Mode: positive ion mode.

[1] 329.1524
strong (>30%): 220.0969 [C12H14NO3+] 168.1018 [C9H14NO2+]
medium (5-30%): 284.0946 [C13H18NO4S+ loss of C2H7N] 166.0532 [C5H12NO3S+] 174.0913 [C11H12NO+] 199.0279 186.1122 [C9H16NO3+] 56.0500 [C3H6N+] 85.0284 [C4H5O2+] 91.0541 [C7H7+] 74.0238 [C2H4NO2+] 266.0836 [C13H16NO3S+ loss of C2H9NO] 262.9887 162.1122 [C7H16NO3+] 75.0265 [C3H7S+]
weak (<5%): 221.1004 151.0750 [C9H11O2+] 181.0168 200.0311 60.0813 [C3H10N+] 187.0969 [C9H15O4+] 270.1324 263.9937 86.0966
ID: Best ion formula, uncertain: C15H25N2O4S+. tR 117 s.

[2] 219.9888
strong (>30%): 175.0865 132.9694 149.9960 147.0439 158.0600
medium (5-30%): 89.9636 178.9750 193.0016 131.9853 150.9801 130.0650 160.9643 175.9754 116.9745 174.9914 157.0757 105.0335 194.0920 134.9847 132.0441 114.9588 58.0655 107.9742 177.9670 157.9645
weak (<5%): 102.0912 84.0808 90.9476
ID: Reads as iron adduct ion (FeC3H8N4O4+). tR 123 s.

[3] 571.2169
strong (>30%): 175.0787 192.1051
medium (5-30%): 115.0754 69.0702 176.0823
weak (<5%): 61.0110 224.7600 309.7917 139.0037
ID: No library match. No formula scored well. By mass alone: 115.0754 C6H11O2+, 69.0702 C5H9+. tR 114 s.

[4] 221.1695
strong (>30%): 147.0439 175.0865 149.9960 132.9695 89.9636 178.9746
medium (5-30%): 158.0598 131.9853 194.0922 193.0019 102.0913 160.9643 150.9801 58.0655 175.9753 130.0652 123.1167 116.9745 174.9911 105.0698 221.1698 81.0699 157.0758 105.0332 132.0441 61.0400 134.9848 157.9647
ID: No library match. No formula scored well. By mass alone: 102.0913 C5H12NO+, 58.0655 C3H8N+. tR 122 s.

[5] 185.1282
strong (>30%): 126.0912 [C7H12NO+ loss of C2H5NO]
medium (5-30%): 125.1072 [C7H13N2+ loss of C2H4O2] 185.1283 [precursor] 84.9597 143.1178 [C7H15N2O+ loss of C2H2O] 163.0026 98.0599 [C5H8NO+ loss of C4H9NO] 135.0076 100.0756 [C5H10NO+ loss of C4H7NO]
weak (<5%): 107.0855 [C8H11+ loss of CH6N2O2] 116.9972 102.9702 85.0284 93.0699 126.0549 127.0947 70.0654 139.0755 149.0957 98.9864 149.0710 114.0548 121.0648 121.1010 144.9920 81.0697 120.9807 140.1067
ID: Ion C9H17N2O2+, likely [M+H]+ of C9H16N2O2; structure open. tR 124 s.
Ranked candidates for C9H16N2O2 [M+H]+: N-[3-(2-oxopyrrolidin-1-yl)propyl]acetamide, CC(=O)NCCCN1CCCC1=O 0.46; something else 0.54

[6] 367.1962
strong (>30%): 87.0440 [C4H7O2+] 89.0597 [C4H9O2+] 175.0963 [C8H15O4+] 111.0439 [C6H7O2+] 69.0337 [C4H5O+] 99.0439 [C5H7O2+] 133.0858 [C6H13O3+] 81.0699 [C6H9+] 157.0857 [C8H13O3+] 137.1323 [C10H17+] 83.0492 [C5H7O+]
medium (5-30%): 100.0754 155.0703 [C8H11O3+] 131.0701 [C6H11O3+] 169.1331 133.1008 [C10H13+] 367.1947 [precursor] 155.1067 [C9H15O2+] 125.0595 [C7H9O2+] 173.0923 151.0963 [C6H15O4+] 153.0910 [C9H13O2+] 85.0284 [C4H5O2+] 95.0854 [C7H11+] 149.0592 [C9H9O2+] 111.0806 [C7H11O+] 141.0190 [C6H5O4+] 120.0805
ID: Ion C16H31O9+, likely [M+H]+ of C16H30O9; structure open. tR 128 s.
Ranked candidates for C16H30O9 [M+H]+: OCCOCCOCCOC=COC=COCCOCCOCCO 0.40; OCCOCCOCCOC1COC2C(OCCOCCO)COC12 (in silico) 0.06; something else 0.54

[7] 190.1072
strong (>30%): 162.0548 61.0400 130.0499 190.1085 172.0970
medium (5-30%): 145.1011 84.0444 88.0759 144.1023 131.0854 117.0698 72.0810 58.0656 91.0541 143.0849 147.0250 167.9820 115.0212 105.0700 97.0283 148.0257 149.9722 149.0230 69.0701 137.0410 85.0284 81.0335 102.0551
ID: Ion formula C8H16NO4+; adduct and structure open. tR 122 s.

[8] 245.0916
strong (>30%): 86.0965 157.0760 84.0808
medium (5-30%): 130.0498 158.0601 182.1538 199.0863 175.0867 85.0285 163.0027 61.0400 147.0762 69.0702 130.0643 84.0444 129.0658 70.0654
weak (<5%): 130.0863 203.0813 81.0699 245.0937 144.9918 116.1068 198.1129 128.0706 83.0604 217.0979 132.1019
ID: Ion formula C13H13N2O3+; adduct and structure open. tR 123 s.

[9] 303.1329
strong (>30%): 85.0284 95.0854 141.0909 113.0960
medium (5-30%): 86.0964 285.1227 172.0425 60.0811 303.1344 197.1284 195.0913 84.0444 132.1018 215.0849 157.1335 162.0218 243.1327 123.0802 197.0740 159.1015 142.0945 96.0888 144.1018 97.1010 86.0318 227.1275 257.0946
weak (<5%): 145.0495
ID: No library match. Ranked ion formulas (unconfirmed): C16H19N2O4+ 0.80. The first would be C16H18N2O4 as [M+H]+. Assuming C16H19N2O4+: assigned ions: 285.1227 C16H17N2O3+, 195.0913 C13H11N2+, 159.1015 C8H15O3+, 145.0495 C6H9O4+, 144.1018 C7H14NO2+, 141.0909 C8H13O2+, 132.1018 C6H14NO2+, 123.0802 C8H11O+, 113.0960 C7H13O+, 97.1010 C7H13+, 95.0854 C7H11+, 86.0964 C5H12N+, 85.0284 C4H5O2+, 84.0444 C4H6NO+, 60.0811 C3H10N+. Losses from the precursor: H2O to 285.1227. tR 127 s.

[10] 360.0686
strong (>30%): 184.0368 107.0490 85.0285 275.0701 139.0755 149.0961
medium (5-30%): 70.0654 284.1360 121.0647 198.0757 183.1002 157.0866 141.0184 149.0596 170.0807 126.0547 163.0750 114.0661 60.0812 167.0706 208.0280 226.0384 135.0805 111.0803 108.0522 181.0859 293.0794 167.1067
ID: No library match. Ranked ion formulas (unconfirmed): C15H15NNaO8+ 0.26; C13H18N3O5S2+ 0.13. Losses from the precursor: C6H8O6 to 184.0368. By mass alone: 167.0706 C9H11O3+, 149.0961 C10H13O+, 141.0184 C6H5O4+, 139.0755 C8H11O2+, 135.0805 C9H11O+, 126.0547 C6H8NO2+, 121.0647 C8H9O+, 114.0661 C4H8N3O+, 111.0803 C7H11O+, 107.0490 C7H7O+, 85.0285 C4H5O2+, 70.0654 C4H8N+, 60.0812 C3H10N+. Commonly read as 85.0285 (the acylcarnitine marker), 70.0654 (proline immonium), though other structures fit. tR 126 s.

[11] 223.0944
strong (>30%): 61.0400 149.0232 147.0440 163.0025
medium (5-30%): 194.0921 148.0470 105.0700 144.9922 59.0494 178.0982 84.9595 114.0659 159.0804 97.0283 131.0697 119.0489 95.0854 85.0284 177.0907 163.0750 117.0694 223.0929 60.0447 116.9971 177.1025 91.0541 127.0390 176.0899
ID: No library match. No formula scored well. By mass alone: 127.0390 C6H7O3+, 117.0694 C9H9+, 114.0659 C4H8N3O+, 97.0283 C5H5O2+, 95.0854 C7H11+, 91.0541 C7H7+, 85.0284 C4H5O2+, 60.0447 C2H6NO+, 59.0494 C3H7O+. tR 124 s.

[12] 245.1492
strong (>30%): 130.0498 [C5H8NO3+] 86.0964 [C5H12N+] 147.0763 [C5H11N2O3+ loss of C6H10O] 157.0759 [C10H9N2+ loss of CH12O4] 129.0657 [C5H9N2O2+]
medium (5-30%): 84.0444 [C4H6NO+] 81.0699 [C6H9+] 158.0601 163.0025 83.0604 [C4H7N2+] 116.1069 [C6H14NO+] 199.0863 85.0284 [C4H5O2+] 175.0867 [C10H11N2O+ loss of CH10O3] 101.0708 [C4H9N2O+] 61.0400 96.0443 [C5H6NO+]
weak (<5%): 103.0540 228.1231 107.0491 99.0803 131.0502 144.9923 203.0807 191.1067 84.9597 245.1489 [precursor] 71.0857
ID: [M+H]+ of C11H20N2O4; best candidate, uncertain: isocaproylglutamine, CC(C)CCC(=O)NC(CCC(N)=O)C(=O)O. Class: Carboxylic acids and derivatives. tR 126 s.
Ranked candidates for C11H20N2O4 [M+H]+: isocaproylglutamine, CC(C)CCC(=O)NC(CCC(N)=O)C(=O)O 0.62; hexanoylglutamine, CCCCCC(=O)NC(CCC(N)=O)C(=O)O 0.17; something else 0.21

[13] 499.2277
strong (>30%): 499.2281 [precursor] 379.1858 [C19H27N2O6+] 85.0284 [C4H5O2+] 130.0651 [C9H8N+] 200.0705 [C12H10NO2+]
medium (5-30%): 176.0712 [C10H10NO2+] 158.0599 [C10H8NO+] 60.0812 [C3H10N+] 144.1017 [C7H14NO2+] 94.0651 [C6H8N+] 172.0757 [C11H10NO+] 148.0752 [C9H10NO+] 120.0441 [C7H6NO+] 218.0810 [C12H12NO3+] 186.0551 [C11H8NO2+] 380.1898 463.2090 [C23H31N2O8+ loss of 2 H2O] 266.1382 [C14H20NO4+] 69.0337 [C4H5O+] 320.1125 [C16H18NO6+] 278.1006 97.0284 [C5H5O2+] 130.0863 [C6H12NO2+] 337.1752 [C17H25N2O5+] 114.0658
weak (<5%): 188.0698 [C11H10NO2+] 254.0800 190.0853 [C11H12NO2+]
ID: Ion C23H35N2O10+, likely [M+H]+ of C23H34N2O10; structure open. tR 120 s.
Ranked candidates for C23H34N2O10 [M+H]+: C[N+](C)(C)CC(CC(=O)[O-])OC(=O)CCC(=O)c1ccccc1NC1OC(CO)C(O)C(O)C1O (in silico) 0.15; something else 0.85

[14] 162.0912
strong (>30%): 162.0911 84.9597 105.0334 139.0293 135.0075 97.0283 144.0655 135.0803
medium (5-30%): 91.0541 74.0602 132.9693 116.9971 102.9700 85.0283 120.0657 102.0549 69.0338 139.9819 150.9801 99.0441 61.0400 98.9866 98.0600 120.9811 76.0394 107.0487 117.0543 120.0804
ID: Best ion formula, uncertain: C10H12NO+. Much of the strong signal is not assigned to this ion. tR 121 s.

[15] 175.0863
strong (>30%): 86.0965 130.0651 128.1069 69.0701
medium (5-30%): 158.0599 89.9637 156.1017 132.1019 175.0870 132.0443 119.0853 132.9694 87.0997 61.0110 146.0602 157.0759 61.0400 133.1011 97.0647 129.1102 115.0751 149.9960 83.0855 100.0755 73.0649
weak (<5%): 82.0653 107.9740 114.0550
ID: Best ion formula, uncertain: C10H11N2O+. tR 120 s.

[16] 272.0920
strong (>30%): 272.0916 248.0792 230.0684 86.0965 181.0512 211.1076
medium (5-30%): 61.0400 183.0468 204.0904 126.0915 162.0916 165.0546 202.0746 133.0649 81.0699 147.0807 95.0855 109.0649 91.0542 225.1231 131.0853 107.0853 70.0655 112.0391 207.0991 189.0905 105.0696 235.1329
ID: Best ion formula, uncertain: C10H19NNaO4S+. Another ion of the same compound would help confirm this. tR 126 s.

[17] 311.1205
strong (>30%): 130.0498 [C5H8NO3+] 311.1204 [precursor] 198.0372 [C6H9NNaO5+] 180.0266 [C6H7NNaO4+]
medium (5-30%): 61.0400 154.0838 [C6H13NNaO2+] 84.0445 [C4H6NO+] 233.0576 180.0113 129.0658 [C5H9N2O2+] 147.0766 [C5H11N2O3+] 136.0755 [C8H10NO+] 134.0600 [C8H8NO+] 265.1175 269.1103 [C10H18N2NaO5+ loss of C2H2O] 131.0529 91.0542 [C7H7+] 151.0753 [C9H11O2+] 85.0282 [C4H5O2+] 162.0220 187.0518 123.0803 [C8H11O+] 248.0913
weak (<5%): 199.0259 83.0604 148.0390 206.0272 225.0726
ID: Ion C12H20N2NaO6+, likely [M+Na]+ of C12H20N2O6; structure open. tR 114 s.

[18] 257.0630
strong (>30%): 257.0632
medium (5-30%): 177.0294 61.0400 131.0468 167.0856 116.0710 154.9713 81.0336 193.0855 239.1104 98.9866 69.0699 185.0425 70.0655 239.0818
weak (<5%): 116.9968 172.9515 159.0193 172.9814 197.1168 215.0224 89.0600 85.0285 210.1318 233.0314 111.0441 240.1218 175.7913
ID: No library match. No formula scored well. By mass alone: 111.0441 C6H7O2+, 89.0600 C4H9O2+, 85.0285 C4H5O2+, 81.0336 C5H5O+, 70.0655 C4H8N+, 69.0699 C5H9+. Commonly read as 89.0600 (polyethylene glycol unit), 70.0655 (proline immonium), though other structures fit. tR 122 s.

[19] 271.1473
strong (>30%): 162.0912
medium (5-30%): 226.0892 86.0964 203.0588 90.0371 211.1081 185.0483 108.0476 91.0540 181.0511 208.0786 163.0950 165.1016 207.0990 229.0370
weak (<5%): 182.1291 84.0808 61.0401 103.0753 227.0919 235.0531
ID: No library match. Ranked ion formulas (unconfirmed): C13H23N2O2S+ 0.28. Losses from the precursor: C2H7N to 226.0892. By mass alone: 91.0540 C7H7+, 86.0964 C5H12N+. Commonly read as 86.0964 (leucine or isoleucine immonium), though other structures fit. tR 119 s.

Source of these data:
Organism: Homo sapiens
MS platform: Q Exactive
Material: urine
Method: C18 RP-UHPLC, positive mode, Q Exactive
Title: IIN - Seed Urine Data
Tags: Urine, Diabetes, Human
